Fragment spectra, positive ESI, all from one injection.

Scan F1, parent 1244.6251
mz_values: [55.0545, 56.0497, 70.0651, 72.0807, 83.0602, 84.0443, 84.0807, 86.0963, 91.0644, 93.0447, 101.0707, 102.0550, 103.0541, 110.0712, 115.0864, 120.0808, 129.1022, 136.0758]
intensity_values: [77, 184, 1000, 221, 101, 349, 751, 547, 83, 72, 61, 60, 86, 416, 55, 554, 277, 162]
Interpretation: Small ions: 136.0758 C8H10NO+, 129.1022 C6H13N2O+, 120.0808 C8H10N+, 115.0864 C5H11N2O+, 110.0712 C5H8N3+, 103.0541 C8H7+, 102.0550 C4H8NO2+, 101.0707 C4H9N2O+, 93.0447 C5H5N2+, 86.0963 C5H12N+, 84.0807 C5H10N+, 84.0443 C4H6NO+, 83.0602 C4H7N2+, 72.0807 C4H10N+, 70.0651 C4H8N+, 56.0497 C3H6N+, 55.0545 C4H7+. Commonly read as 136.0758 (tyrosine immonium), 120.0808 (phenylalanine immonium), 110.0712 (histidine immonium), though other structures fit. Formula: undetermined. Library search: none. RT = 4.8 min

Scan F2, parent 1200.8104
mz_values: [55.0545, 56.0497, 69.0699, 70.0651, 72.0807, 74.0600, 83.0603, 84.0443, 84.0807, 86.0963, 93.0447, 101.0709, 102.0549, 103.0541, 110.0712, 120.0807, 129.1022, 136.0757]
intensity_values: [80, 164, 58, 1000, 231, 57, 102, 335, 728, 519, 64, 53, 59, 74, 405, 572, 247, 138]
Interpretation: Small ions: 136.0757 C8H10NO+, 129.1022 C6H13N2O+, 120.0807 C8H10N+, 110.0712 C5H8N3+, 103.0541 C8H7+, 102.0549 C4H8NO2+, 101.0709 C4H9N2O+, 93.0447 C5H5N2+, 86.0963 C5H12N+, 84.0807 C5H10N+, 84.0443 C4H6NO+, 83.0603 C4H7N2+, 74.0600 C3H8NO+, 72.0807 C4H10N+, 70.0651 C4H8N+, 69.0699 C5H9+, 56.0497 C3H6N+, 55.0545 C4H7+. Commonly read as 120.0807 (phenylalanine immonium), 110.0712 (histidine immonium), 86.0963 (leucine or isoleucine immonium), though other structures fit. Formula: undetermined. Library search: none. RT = 4.9 min

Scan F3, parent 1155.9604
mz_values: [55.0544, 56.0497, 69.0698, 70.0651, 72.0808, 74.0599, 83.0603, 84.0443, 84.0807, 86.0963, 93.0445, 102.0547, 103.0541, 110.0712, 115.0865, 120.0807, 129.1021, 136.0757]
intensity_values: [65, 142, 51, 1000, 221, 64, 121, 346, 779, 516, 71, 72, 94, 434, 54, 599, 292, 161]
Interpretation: Small ions: 136.0757 C8H10NO+, 129.1021 C6H13N2O+, 120.0807 C8H10N+, 115.0865 C5H11N2O+, 110.0712 C5H8N3+, 103.0541 C8H7+, 102.0547 C4H8NO2+, 93.0445 C5H5N2+, 86.0963 C5H12N+, 84.0807 C5H10N+, 84.0443 C4H6NO+, 83.0603 C4H7N2+, 74.0599 C3H8NO+, 72.0808 C4H10N+, 70.0651 C4H8N+, 69.0698 C5H9+, 56.0497 C3H6N+, 55.0544 C4H7+. Commonly read as 136.0757 (tyrosine immonium), 120.0807 (phenylalanine immonium), 110.0712 (histidine immonium), though other structures fit. Formula: undetermined. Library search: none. RT = 4.9 min

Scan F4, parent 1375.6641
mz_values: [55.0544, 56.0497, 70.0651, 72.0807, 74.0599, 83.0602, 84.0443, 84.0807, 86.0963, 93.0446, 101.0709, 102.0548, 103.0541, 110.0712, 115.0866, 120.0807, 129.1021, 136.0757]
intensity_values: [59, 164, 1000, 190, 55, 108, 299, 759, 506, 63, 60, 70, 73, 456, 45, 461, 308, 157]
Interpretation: Small ions: 136.0757 C8H10NO+, 129.1021 C6H13N2O+, 120.0807 C8H10N+, 110.0712 C5H8N3+, 103.0541 C8H7+, 102.0548 C4H8NO2+, 101.0709 C4H9N2O+, 93.0446 C5H5N2+, 86.0963 C5H12N+, 84.0807 C5H10N+, 84.0443 C4H6NO+, 83.0602 C4H7N2+, 74.0599 C3H8NO+, 72.0807 C4H10N+, 70.0651 C4H8N+, 56.0497 C3H6N+, 55.0544 C4H7+. Commonly read as 136.0757 (tyrosine immonium), 120.0807 (phenylalanine immonium), 110.0712 (histidine immonium), though other structures fit. Formula: undetermined. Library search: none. RT = 4.9 min

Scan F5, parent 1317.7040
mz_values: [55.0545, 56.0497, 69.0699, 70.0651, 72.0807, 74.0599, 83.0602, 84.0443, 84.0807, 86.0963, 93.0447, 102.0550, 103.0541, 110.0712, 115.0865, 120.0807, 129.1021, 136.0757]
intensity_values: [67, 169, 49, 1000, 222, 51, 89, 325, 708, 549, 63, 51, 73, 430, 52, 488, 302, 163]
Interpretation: Small ions: 136.0757 C8H10NO+, 129.1021 C6H13N2O+, 120.0807 C8H10N+, 115.0865 C5H11N2O+, 110.0712 C5H8N3+, 103.0541 C8H7+, 102.0550 C4H8NO2+, 93.0447 C5H5N2+, 86.0963 C5H12N+, 84.0807 C5H10N+, 84.0443 C4H6NO+, 83.0602 C4H7N2+, 74.0599 C3H8NO+, 72.0807 C4H10N+, 70.0651 C4H8N+, 56.0497 C3H6N+, 55.0545 C4H7+. Commonly read as 136.0757 (tyrosine immonium), 120.0807 (phenylalanine immonium), 110.0712 (histidine immonium), though other structures fit. Formula: undetermined. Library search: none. RT = 4.9 min

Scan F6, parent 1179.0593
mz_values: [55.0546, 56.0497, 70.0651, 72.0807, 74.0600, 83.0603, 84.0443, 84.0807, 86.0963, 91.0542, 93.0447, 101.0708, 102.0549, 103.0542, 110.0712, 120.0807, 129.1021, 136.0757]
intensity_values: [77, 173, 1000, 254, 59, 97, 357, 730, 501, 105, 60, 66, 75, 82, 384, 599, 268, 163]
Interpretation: Small ions: 136.0757 C8H10NO+, 129.1021 C6H13N2O+, 120.0807 C8H10N+, 110.0712 C5H8N3+, 103.0542 C8H7+, 102.0549 C4H8NO2+, 101.0708 C4H9N2O+, 93.0447 C5H5N2+, 91.0542 C7H7+, 86.0963 C5H12N+, 84.0807 C5H10N+, 84.0443 C4H6NO+, 83.0603 C4H7N2+, 74.0600 C3H8NO+, 72.0807 C4H10N+, 70.0651 C4H8N+, 56.0497 C3H6N+, 55.0546 C4H7+. Commonly read as 136.0757 (tyrosine immonium), 120.0807 (phenylalanine immonium), 110.0712 (histidine immonium), though other structures fit. Formula: undetermined. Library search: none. RT = 4.9 min

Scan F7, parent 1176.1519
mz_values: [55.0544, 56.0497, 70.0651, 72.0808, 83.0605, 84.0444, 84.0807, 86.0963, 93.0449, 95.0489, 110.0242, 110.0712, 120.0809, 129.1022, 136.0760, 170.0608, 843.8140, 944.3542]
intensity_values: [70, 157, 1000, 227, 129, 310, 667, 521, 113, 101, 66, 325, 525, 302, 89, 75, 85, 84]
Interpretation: Small ions: 136.0760 C8H10NO+, 129.1022 C6H13N2O+, 120.0809 C8H10N+, 110.0712 C5H8N3+, 95.0489 C6H7O+, 93.0449 C5H5N2+, 86.0963 C5H12N+, 84.0807 C5H10N+, 84.0444 C4H6NO+, 83.0605 C4H7N2+, 72.0808 C4H10N+, 70.0651 C4H8N+, 56.0497 C3H6N+, 55.0544 C4H7+. Commonly read as 120.0809 (phenylalanine immonium), 110.0712 (histidine immonium), 86.0963 (leucine or isoleucine immonium), though other structures fit. Formula: undetermined. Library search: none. RT = 4.9 min

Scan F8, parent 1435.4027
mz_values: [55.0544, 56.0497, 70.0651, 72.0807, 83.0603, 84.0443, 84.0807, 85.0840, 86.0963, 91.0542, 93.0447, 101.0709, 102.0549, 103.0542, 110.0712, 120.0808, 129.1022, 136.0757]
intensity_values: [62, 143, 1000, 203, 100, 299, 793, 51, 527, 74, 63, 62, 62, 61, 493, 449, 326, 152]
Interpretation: Small ions: 136.0757 C8H10NO+, 129.1022 C6H13N2O+, 120.0808 C8H10N+, 110.0712 C5H8N3+, 103.0542 C8H7+, 102.0549 C4H8NO2+, 101.0709 C4H9N2O+, 93.0447 C5H5N2+, 91.0542 C7H7+, 86.0963 C5H12N+, 84.0807 C5H10N+, 84.0443 C4H6NO+, 83.0603 C4H7N2+, 72.0807 C4H10N+, 70.0651 C4H8N+, 56.0497 C3H6N+, 55.0544 C4H7+. Commonly read as 136.0757 (tyrosine immonium), 120.0808 (phenylalanine immonium), 110.0712 (histidine immonium), though other structures fit. Formula: undetermined. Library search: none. RT = 4.9 min

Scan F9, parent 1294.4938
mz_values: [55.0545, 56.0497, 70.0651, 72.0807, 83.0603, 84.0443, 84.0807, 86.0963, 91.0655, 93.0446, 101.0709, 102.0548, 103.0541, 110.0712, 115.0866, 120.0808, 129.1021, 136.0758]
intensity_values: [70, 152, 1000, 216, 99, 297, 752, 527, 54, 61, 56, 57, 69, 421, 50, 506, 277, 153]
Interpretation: Small ions: 136.0758 C8H10NO+, 129.1021 C6H13N2O+, 120.0808 C8H10N+, 115.0866 C5H11N2O+, 110.0712 C5H8N3+, 103.0541 C8H7+, 102.0548 C4H8NO2+, 101.0709 C4H9N2O+, 93.0446 C5H5N2+, 86.0963 C5H12N+, 84.0807 C5H10N+, 84.0443 C4H6NO+, 83.0603 C4H7N2+, 72.0807 C4H10N+, 70.0651 C4H8N+, 56.0497 C3H6N+, 55.0545 C4H7+. Commonly read as 136.0758 (tyrosine immonium), 120.0808 (phenylalanine immonium), 110.0712 (histidine immonium), though other structures fit. Formula: undetermined. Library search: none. RT = 4.9 min

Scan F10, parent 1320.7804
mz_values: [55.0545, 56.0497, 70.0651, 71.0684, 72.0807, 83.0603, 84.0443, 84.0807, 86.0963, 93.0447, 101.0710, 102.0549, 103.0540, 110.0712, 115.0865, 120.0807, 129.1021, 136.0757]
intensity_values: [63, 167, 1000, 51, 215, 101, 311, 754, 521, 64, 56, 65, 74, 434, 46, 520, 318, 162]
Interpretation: Small ions: 136.0757 C8H10NO+, 129.1021 C6H13N2O+, 120.0807 C8H10N+, 110.0712 C5H8N3+, 103.0540 C8H7+, 102.0549 C4H8NO2+, 101.0710 C4H9N2O+, 93.0447 C5H5N2+, 86.0963 C5H12N+, 84.0807 C5H10N+, 84.0443 C4H6NO+, 83.0603 C4H7N2+, 72.0807 C4H10N+, 70.0651 C4H8N+, 56.0497 C3H6N+, 55.0545 C4H7+. Commonly read as 136.0757 (tyrosine immonium), 120.0807 (phenylalanine immonium), 110.0712 (histidine immonium), though other structures fit. Formula: undetermined. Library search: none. RT = 4.9 min

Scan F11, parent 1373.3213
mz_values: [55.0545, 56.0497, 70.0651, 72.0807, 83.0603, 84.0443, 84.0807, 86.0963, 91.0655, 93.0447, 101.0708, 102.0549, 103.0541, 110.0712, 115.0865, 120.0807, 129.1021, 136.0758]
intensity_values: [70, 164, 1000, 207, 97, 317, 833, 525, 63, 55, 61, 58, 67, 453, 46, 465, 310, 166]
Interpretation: Small ions: 136.0758 C8H10NO+, 129.1021 C6H13N2O+, 120.0807 C8H10N+, 110.0712 C5H8N3+, 103.0541 C8H7+, 102.0549 C4H8NO2+, 101.0708 C4H9N2O+, 93.0447 C5H5N2+, 86.0963 C5H12N+, 84.0807 C5H10N+, 84.0443 C4H6NO+, 83.0603 C4H7N2+, 72.0807 C4H10N+, 70.0651 C4H8N+, 56.0497 C3H6N+, 55.0545 C4H7+. Commonly read as 136.0758 (tyrosine immonium), 120.0807 (phenylalanine immonium), 110.0712 (histidine immonium), though other structures fit. Formula: undetermined. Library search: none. RT = 4.9 min

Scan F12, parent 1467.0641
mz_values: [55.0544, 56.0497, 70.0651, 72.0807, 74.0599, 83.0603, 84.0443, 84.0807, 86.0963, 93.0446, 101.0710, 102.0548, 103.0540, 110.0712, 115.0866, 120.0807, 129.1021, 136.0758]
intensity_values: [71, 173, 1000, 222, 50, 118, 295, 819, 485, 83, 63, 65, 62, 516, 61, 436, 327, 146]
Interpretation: Small ions: 136.0758 C8H10NO+, 129.1021 C6H13N2O+, 120.0807 C8H10N+, 115.0866 C5H11N2O+, 110.0712 C5H8N3+, 103.0540 C8H7+, 102.0548 C4H8NO2+, 101.0710 C4H9N2O+, 93.0446 C5H5N2+, 86.0963 C5H12N+, 84.0807 C5H10N+, 84.0443 C4H6NO+, 83.0603 C4H7N2+, 72.0807 C4H10N+, 70.0651 C4H8N+, 56.0497 C3H6N+, 55.0544 C4H7+. Commonly read as 120.0807 (phenylalanine immonium), 110.0712 (histidine immonium), 86.0963 (leucine or isoleucine immonium), though other structures fit. Formula: undetermined. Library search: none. RT = 4.9 min

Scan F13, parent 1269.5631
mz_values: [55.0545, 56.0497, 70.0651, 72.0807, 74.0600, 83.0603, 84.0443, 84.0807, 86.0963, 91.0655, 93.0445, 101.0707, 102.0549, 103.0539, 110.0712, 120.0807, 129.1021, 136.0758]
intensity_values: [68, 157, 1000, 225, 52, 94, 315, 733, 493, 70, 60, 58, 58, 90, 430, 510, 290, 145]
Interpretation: Small ions: 136.0758 C8H10NO+, 129.1021 C6H13N2O+, 120.0807 C8H10N+, 110.0712 C5H8N3+, 103.0539 C8H7+, 102.0549 C4H8NO2+, 101.0707 C4H9N2O+, 93.0445 C5H5N2+, 86.0963 C5H12N+, 84.0807 C5H10N+, 84.0443 C4H6NO+, 83.0603 C4H7N2+, 74.0600 C3H8NO+, 72.0807 C4H10N+, 70.0651 C4H8N+, 56.0497 C3H6N+, 55.0545 C4H7+. Commonly read as 120.0807 (phenylalanine immonium), 110.0712 (histidine immonium), 86.0963 (leucine or isoleucine immonium), though other structures fit. Formula: undetermined. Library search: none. RT = 4.9 min

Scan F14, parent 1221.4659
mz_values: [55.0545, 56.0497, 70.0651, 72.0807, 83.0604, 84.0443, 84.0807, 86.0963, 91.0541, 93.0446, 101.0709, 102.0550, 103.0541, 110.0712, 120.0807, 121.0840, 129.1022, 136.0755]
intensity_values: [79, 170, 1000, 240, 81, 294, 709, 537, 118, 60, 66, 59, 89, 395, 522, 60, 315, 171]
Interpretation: Small ions: 136.0755 C8H10NO+, 129.1022 C6H13N2O+, 120.0807 C8H10N+, 110.0712 C5H8N3+, 103.0541 C8H7+, 102.0550 C4H8NO2+, 101.0709 C4H9N2O+, 93.0446 C5H5N2+, 91.0541 C7H7+, 86.0963 C5H12N+, 84.0807 C5H10N+, 84.0443 C4H6NO+, 83.0604 C4H7N2+, 72.0807 C4H10N+, 70.0651 C4H8N+, 56.0497 C3H6N+, 55.0545 C4H7+. Commonly read as 136.0755 (tyrosine immonium), 120.0807 (phenylalanine immonium), 110.0712 (histidine immonium), though other structures fit. Formula: undetermined. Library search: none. RT = 4.9 min

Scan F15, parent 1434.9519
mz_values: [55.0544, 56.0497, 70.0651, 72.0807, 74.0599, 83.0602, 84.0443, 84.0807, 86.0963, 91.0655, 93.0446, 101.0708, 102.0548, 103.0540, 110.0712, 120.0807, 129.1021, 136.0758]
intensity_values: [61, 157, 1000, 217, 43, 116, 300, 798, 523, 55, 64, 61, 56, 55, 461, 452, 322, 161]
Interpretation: Small ions: 136.0758 C8H10NO+, 129.1021 C6H13N2O+, 120.0807 C8H10N+, 110.0712 C5H8N3+, 103.0540 C8H7+, 102.0548 C4H8NO2+, 101.0708 C4H9N2O+, 93.0446 C5H5N2+, 86.0963 C5H12N+, 84.0807 C5H10N+, 84.0443 C4H6NO+, 83.0602 C4H7N2+, 72.0807 C4H10N+, 70.0651 C4H8N+, 56.0497 C3H6N+, 55.0544 C4H7+. Commonly read as 136.0758 (tyrosine immonium), 120.0807 (phenylalanine immonium), 110.0712 (histidine immonium), though other structures fit. Formula: undetermined. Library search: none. RT = 4.9 min

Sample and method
Organism: Mus musculus
Instrument: Q Exactive
Extract: 70% methanol
Genotype: Baat knockout
Material: blood serum
Title: BAAT knockout mouse metabolome
Repository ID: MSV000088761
